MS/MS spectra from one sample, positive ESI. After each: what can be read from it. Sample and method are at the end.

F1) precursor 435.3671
57.0705|37
71.0862|23
89.0600|999
107.0704|21
133.0858|576
151.0963|45 C6H15O4+
177.1116|77
195.1221|36
239.1482|466 C10H23O6+
Call: Tentatively CCCCCCCCCCCCCCOCCOCCOCCOCCOCCO or a related isomer (C24H50O6, [M+H]+). Likely class: Organooxygen compounds. Estimated probability 0.52. tR 0.1 min.
Possible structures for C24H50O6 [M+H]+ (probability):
- CCCCCCCCCCCCCCOCCOCCOCCOCCOCCO 0.33
- CCCCCCCCCCCCC(C)OCCOCCOCCOCCOCCO (in silico) 0.03
- other 0.64

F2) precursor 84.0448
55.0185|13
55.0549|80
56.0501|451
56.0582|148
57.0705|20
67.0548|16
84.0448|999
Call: Precursor loses CO to 56.0501. Small ions: 56.0501 C3H6N+. tR 0.1 min.

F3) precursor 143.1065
55.0549|999 C4H7+ (C4H8O2 lost)
69.0704|561 C5H9+ (C3H6O2 lost)
73.0287|299 C3H5O2+ (C5H10 lost)
79.0547|208 C6H7+ (C2H8O2 lost)
81.0704|177 C6H9+ (C2H6O2 lost)
83.0495|412 C5H7O+ (C3H8O lost)
83.0859|239 C6H11+ (C2H4O2 lost)
97.0286|184
128.0620|940
143.1062|266 precursor
Call: Likely formula C8H14O2 ([M+H]+, ion C8H15O2+). Estimated probability 0.72. tR 0.1 min.
Possible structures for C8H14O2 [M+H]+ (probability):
- gamma-Octanolactone, CCCCC1CCC(=O)O1 0.20
- CCCC1CCCC(=O)O1 0.15
- 5-butan-2-yloxolan-2-one, CCC(C)C1CCC(=O)O1 0.03
- other 0.62

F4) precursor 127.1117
53.0392|360 C4H5+ (C4H10O lost)
57.0341|386 C3H5O+ (C5H10 lost)
57.0705|837 C4H9+ (C4H6O lost)
67.0547|913 C5H7+ (C3H8O lost)
71.0496|619 C4H7O+ (C4H8 lost)
81.0339|999
81.0703|912 C6H9+ (C2H6O lost)
109.0285|902
110.0237|684
127.1117|397 precursor
Call: Likely formula C8H14O ([M+H]+, ion C8H15O+). Estimated probability 0.93. tR 0.1 min.
Possible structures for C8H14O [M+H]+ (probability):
- Oct-1-en-3-one, C=CC(=O)CCCCC 0.27
- 3-ethenylhex-1-en-3-ol, C=CC(O)(C=C)CCC 0.05
- octa-1,5-dien-4-ol, C=CCC(O)C=CCC 0.04
- 4-methylhepta-1,6-dien-4-ol, C=CCC(C)(O)CC=C 0.04
- other 0.60

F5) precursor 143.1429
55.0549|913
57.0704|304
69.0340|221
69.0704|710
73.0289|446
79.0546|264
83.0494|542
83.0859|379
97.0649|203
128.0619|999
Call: Likely formula C9H18O ([M+H]+, ion C9H19O+). tR 0.1 min.

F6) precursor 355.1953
57.0706|147 C4H9+
67.0548|107 C5H7+
71.0860|86 C5H11+
73.0289|999 C3H5O2+
81.0703|152 C6H9+
89.0600|705 C4H9O2+
91.0540|111 C7H7+
95.0858|155 C7H11+
133.0858|383
263.2368|84
Call: Likely formula C15H30O9 ([M+H]+, ion C15H31O9+). Estimated probability 0.87. tR 0.2 min.
Possible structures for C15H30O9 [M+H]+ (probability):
- O=COCCOCCOCCOCCOCCOCCOCCO (in silico) 0.13
- O=C(O)CCOCCOCCOCCOCCOCCOCCO 0.07
- other 0.80

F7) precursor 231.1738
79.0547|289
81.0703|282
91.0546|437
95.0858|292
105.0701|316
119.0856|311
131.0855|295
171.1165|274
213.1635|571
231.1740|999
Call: Precursor loses H2O to 213.1635. Small ions: 171.1165 C13H15+, 131.0855 C10H11+, 119.0856 C9H11+, 105.0701 C8H9+, 95.0858 C7H11+, 91.0546 C7H7+, 81.0703 C6H9+, 79.0547 C6H7+. Possible markers: 91.0546 (benzyl or tropylium). tR 0.2 min.

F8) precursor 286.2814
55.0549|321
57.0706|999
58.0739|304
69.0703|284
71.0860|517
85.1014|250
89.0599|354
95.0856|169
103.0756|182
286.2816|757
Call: Small ions: 85.1014 C6H13+, 71.0860 C5H11+, 69.0703 C5H9+, 57.0706 C4H9+, 55.0549 C4H7+. tR 0.2 min.

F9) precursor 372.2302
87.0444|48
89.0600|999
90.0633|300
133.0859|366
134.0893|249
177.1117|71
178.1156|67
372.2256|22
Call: Small ions: 89.0600 C4H9O2+. Possible markers: 89.0600 (polyethylene glycol unit). tR 0.2 min.

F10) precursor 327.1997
57.0705|391 C4H9+
71.0861|218 C5H11+
85.1016|95 C6H13+
89.0601|999 C4H9O2+
91.0545|715 C7H7+
105.0701|142 C8H9+
133.0858|526
177.1118|95
185.0265|118
327.1981|486 precursor
Call: [M+H]+ of C14H30O8; probably heptaethylene glycol, OCCOCCOCCOCCOCCOCCOCCO or a near isomer. Estimated probability 0.76. tR 0.2 min.
Possible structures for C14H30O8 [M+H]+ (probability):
- heptaethylene glycol, OCCOCCOCCOCCOCCOCCOCCO 0.41
- other 0.59

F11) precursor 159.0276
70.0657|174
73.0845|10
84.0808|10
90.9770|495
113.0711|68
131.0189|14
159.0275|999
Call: Tentative composition C5H4N4NaO+. Another ion of the same compound would help confirm this. tR 0.3 min.

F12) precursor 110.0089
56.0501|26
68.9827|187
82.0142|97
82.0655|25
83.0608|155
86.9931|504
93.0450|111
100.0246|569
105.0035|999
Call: Probably not a sample metabolite as such: magnesium adduct ion, MgC3H4NO2+. Estimated probability 0.96. tR 0.3 min.

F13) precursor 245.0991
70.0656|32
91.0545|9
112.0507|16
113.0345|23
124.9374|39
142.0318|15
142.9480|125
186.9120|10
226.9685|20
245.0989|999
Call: Small ions: 113.0345 C4H5N2O2+, 112.0507 C4H6N3O+, 91.0545 C7H7+. tR 0.4 min.

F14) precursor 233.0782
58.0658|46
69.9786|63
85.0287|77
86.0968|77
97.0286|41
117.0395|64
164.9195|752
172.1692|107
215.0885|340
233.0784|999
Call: Small ions: 97.0286 C5H5O2+, 85.0287 C4H5O2+, 58.0658 C3H8N+. tR 0.4 min.

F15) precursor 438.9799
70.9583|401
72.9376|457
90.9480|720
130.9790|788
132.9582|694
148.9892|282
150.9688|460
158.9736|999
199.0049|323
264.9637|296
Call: Reads as inorganic or metal-containing ion. Estimated probability 0.80. tR 0.4 min.

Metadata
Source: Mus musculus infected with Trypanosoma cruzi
Acquired on: q-exactive plus
Treatment: Trypanosoma cruzi infection
Material: left ventricle, inner wall
Health: chronic Chagas disease
Study: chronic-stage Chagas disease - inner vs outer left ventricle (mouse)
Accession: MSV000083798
